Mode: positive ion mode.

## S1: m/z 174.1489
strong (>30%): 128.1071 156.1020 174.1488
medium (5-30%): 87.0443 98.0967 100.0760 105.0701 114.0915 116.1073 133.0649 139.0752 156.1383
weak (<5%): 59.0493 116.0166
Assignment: Likely formula C9H19NO2 ([M+H]+, ion C9H20NO2+). (p = 0.93). RT 181 s.

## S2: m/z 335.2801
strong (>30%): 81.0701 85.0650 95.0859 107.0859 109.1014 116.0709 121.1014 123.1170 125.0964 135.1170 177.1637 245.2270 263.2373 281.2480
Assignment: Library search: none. No confident formula. Losses from the precursor: 3 H2O to 281.2480. Fragments with one fitting formula: 109.1014 C8H13+, 95.0859 C7H11+, 81.0701 C6H9+. RT 241 s.

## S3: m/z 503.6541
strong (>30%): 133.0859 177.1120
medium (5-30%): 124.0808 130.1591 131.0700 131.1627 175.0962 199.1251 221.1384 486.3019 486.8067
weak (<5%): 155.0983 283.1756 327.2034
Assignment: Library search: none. No confident formula. Fragments with one fitting formula: 133.0859 C6H13O3+, 130.1591 C8H20N+. Often a marker: 133.0859 (polyethylene glycol unit); isomers are possible. RT 266 s.

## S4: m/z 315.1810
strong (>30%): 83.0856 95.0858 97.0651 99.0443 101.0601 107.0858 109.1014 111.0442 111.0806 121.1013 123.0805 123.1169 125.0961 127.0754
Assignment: Ion formula probably C16H27O6+. (p = 0.65). RT 269 s.

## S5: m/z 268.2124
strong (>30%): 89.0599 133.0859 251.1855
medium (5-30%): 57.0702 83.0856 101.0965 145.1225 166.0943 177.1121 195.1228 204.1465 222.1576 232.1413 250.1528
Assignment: [M+NH4]+ of C12H26O5, probably Tetraethyleneglycol monobutyl ether, CCCCOCCOCCOCCOCCO. (p = 0.87). RT 269 s.
Ranked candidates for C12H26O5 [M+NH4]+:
Tetraethyleneglycol monobutyl ether, CCCCOCCOCCOCCOCCO 0.87
none of these 0.13

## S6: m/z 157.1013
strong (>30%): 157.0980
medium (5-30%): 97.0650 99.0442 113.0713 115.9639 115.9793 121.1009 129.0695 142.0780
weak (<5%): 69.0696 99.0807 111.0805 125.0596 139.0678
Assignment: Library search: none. No confident formula. Losses from the precursor: C2H4 to 129.0695. Fragments with one fitting formula: 129.0695 C10H9+. RT 350 s.

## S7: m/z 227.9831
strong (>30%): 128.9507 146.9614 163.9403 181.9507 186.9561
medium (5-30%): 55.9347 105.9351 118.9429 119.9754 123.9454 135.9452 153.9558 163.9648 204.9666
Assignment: Reads as inorganic or metal-containing ion. (p = 0.80). RT 783 s.

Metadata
Species named by the depositors: Cyanobacteria
MS platform: Q Exactive
Preparation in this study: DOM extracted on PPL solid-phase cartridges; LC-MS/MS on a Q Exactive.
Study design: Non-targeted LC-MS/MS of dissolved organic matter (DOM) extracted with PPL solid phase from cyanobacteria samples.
Material: dissolved organic matter PPL extract
Extract: PPL solid phase extraction
Title: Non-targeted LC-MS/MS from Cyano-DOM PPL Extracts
